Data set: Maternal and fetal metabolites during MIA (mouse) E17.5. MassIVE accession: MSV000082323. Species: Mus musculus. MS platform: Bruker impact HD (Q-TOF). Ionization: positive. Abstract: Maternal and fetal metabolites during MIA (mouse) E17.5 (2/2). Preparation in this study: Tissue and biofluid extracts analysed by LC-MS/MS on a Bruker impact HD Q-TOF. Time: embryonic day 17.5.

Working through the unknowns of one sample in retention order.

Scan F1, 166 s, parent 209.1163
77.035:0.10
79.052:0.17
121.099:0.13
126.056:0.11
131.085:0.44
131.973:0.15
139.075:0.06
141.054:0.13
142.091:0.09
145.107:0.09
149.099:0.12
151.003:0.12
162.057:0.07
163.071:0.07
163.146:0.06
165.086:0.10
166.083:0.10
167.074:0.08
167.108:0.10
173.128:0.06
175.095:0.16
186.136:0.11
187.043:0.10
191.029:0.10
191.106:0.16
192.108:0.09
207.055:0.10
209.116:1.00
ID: Ion formula probably C12H17O3+.

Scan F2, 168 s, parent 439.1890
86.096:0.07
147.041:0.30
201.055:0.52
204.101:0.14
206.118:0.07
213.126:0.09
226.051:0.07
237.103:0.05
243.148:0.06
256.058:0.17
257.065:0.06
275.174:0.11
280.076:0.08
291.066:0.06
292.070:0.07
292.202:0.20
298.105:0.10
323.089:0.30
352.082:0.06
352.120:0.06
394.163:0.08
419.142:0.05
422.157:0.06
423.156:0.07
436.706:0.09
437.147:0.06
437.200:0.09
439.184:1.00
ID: Low-mass fragments fit 86.096 C5H12N+. No formula scored well. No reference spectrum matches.

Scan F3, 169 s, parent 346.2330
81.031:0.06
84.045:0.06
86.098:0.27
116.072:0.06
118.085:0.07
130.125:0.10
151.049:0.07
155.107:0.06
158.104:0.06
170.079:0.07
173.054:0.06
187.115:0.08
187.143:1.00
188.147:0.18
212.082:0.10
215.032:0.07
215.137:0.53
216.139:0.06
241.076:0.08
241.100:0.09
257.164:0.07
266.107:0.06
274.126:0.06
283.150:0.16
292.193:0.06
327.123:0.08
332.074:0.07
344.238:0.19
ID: Ion formula probably C16H32N3O5+.

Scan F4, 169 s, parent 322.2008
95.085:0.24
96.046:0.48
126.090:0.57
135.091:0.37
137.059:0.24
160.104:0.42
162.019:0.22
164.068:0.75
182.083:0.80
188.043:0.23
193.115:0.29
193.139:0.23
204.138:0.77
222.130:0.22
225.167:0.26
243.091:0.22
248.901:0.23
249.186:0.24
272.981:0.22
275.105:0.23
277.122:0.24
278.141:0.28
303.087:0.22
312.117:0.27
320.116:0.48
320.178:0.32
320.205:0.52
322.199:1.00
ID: Ion formula probably C18H28NO4+. Some main peaks are unassigned, so the spectrum may be mixed.

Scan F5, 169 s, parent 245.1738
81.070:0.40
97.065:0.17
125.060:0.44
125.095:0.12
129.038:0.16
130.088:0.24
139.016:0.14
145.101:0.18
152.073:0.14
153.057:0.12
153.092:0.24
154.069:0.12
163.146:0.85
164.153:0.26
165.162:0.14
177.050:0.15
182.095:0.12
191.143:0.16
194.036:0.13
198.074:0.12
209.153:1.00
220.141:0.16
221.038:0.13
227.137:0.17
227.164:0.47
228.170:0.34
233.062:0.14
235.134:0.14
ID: Ion formula C13H25O4+; adduct and structure open.

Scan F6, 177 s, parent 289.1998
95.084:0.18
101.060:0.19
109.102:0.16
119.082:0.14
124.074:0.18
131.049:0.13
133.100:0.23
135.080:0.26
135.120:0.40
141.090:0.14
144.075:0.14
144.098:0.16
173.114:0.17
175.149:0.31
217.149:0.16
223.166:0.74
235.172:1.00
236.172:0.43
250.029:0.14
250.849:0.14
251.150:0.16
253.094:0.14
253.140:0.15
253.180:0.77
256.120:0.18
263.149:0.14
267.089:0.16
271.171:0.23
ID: Low-mass fragments fit 109.102 C8H13+. No formula scored well. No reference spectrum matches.

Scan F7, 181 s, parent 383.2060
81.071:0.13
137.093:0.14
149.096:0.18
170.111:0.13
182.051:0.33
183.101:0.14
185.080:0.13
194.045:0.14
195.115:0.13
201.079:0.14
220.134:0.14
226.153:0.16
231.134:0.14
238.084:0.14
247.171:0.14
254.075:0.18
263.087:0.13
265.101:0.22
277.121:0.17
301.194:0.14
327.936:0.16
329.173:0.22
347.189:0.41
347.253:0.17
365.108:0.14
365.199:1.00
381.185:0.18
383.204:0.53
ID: Ion formula probably C20H31O7+.

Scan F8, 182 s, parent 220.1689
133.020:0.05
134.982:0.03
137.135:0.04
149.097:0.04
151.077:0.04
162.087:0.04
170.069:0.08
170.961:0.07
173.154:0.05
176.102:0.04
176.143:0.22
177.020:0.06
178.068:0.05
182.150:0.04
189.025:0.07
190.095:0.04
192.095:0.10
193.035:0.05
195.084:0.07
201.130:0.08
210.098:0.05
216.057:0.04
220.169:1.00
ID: Ion formula probably C14H22NO+.

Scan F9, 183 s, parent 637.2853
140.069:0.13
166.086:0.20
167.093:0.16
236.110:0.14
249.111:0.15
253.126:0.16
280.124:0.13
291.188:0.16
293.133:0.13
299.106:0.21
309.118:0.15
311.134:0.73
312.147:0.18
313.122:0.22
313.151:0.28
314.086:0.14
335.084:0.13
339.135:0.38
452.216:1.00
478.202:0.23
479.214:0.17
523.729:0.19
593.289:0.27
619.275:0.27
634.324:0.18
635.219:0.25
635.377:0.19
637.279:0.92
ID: Precursor loses H2O to 619.275. Ranked ion formulas (unconfirmed): C33H41N4O9+ (score 0.13, explains 73%). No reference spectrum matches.

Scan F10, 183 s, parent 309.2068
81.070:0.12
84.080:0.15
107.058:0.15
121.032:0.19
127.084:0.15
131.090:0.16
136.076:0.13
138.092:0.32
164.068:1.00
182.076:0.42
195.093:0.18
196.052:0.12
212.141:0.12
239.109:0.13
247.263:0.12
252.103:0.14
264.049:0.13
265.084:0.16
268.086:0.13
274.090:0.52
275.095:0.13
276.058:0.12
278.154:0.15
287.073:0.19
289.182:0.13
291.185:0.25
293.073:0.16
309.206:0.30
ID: Low-mass fragments fit 84.080 C5H10N+, 81.070 C6H9+. No formula scored well. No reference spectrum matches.

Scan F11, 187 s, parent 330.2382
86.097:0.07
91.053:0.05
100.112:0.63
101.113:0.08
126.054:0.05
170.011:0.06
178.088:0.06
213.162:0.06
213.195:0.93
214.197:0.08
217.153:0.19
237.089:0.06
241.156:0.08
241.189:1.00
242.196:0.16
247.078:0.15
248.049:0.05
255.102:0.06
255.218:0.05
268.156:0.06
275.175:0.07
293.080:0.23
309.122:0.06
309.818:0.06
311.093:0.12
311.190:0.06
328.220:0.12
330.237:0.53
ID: C16H32N3O4+; most likely C16H31N3O4 as [M+H]+. No structure assigned.

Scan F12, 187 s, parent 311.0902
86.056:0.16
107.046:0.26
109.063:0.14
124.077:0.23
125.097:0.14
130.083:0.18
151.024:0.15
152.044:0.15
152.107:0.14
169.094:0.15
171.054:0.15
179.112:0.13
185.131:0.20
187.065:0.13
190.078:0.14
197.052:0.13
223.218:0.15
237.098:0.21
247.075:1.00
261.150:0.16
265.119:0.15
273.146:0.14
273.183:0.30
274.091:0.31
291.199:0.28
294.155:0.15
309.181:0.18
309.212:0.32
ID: Ion formula C18H15O5+; adduct and structure open. This scan alone may not settle the call. Some main peaks are unassigned, so the spectrum may be mixed.

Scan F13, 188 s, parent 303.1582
112.049:0.08
123.047:0.06
133.065:1.00 = C9H9O+
135.045:0.07
147.079:0.38
148.081:0.09
151.115:0.06
153.016:0.09
155.061:0.11
172.130:0.07
173.096:0.13 = C12H13O+
182.078:0.06
191.108:0.12
199.150:0.07
202.094:0.07
212.109:0.07
221.094:0.08
224.082:0.08
232.187:0.08
239.110:0.26
240.112:0.09
258.096:0.06
267.132:0.17
270.133:0.07
273.175:0.08
274.108:0.06
285.158:0.08
301.105:0.08
ID: Ion formula probably C18H23O4+.
Structure candidates for C18H22O4 [M+H]+, most likely first: Enterodiol, OCC(Cc1cccc(O)c1)C(CO)Cc1cccc(O)c1, p=0.26; none of these, p=0.74

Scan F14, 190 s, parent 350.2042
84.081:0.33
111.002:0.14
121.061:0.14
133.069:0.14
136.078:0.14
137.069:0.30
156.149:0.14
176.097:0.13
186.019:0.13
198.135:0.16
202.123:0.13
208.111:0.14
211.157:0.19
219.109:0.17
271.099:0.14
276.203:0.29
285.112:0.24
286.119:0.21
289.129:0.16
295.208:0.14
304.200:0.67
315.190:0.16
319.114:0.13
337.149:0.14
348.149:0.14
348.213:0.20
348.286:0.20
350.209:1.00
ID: Precursor loses C2H2O3 to 276.203. Low-mass fragments fit 156.149 C8H18N3+, 84.081 C5H10N+. No formula scored well. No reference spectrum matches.

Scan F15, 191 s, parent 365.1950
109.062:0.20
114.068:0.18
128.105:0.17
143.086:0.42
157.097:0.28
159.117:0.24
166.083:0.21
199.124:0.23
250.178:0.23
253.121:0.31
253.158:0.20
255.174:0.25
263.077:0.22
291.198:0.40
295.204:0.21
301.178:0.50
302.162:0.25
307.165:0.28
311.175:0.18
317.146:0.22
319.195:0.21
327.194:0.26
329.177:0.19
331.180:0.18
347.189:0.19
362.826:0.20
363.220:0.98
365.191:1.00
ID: Precursor loses CH2O2 + H2O to 301.178. Low-mass fragments fit 157.097 C7H13N2O2+, 143.086 C11H11+. No formula scored well. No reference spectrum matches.

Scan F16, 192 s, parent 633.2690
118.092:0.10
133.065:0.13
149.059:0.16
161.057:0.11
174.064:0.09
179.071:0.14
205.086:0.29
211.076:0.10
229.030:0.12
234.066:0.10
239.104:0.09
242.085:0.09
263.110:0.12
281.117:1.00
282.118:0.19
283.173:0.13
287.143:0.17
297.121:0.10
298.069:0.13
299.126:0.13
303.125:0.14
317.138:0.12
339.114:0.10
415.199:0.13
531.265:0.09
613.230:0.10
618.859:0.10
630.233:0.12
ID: No formula scored well. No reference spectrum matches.

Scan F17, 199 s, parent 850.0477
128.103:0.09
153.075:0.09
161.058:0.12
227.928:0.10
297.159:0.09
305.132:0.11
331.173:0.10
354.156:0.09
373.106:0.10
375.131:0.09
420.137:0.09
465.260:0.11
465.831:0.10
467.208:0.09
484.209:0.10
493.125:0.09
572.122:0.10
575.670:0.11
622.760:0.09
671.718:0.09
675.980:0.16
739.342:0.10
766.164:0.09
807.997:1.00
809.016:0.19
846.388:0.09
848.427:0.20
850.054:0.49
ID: Precursor loses C3H6 to 807.997. No formula scored well. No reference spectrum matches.

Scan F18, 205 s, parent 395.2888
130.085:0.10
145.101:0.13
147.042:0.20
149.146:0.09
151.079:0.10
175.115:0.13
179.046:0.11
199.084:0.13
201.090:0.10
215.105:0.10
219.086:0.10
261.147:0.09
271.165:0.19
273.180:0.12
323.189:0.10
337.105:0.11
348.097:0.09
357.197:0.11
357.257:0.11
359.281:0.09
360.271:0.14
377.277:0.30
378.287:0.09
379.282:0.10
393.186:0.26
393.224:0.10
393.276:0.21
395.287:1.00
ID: Precursor loses H2O to 377.277. Low-mass fragments fit 145.101 C11H13+. No formula scored well. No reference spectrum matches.

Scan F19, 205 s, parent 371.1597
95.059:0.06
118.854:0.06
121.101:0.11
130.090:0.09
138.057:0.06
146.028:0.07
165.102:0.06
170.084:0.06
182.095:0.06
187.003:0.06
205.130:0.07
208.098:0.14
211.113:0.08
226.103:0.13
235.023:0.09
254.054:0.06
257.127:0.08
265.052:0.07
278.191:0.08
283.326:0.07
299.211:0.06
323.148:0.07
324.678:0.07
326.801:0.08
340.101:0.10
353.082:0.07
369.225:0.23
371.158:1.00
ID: Low-mass fragments fit 121.101 C9H13+. No formula scored well. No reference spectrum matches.
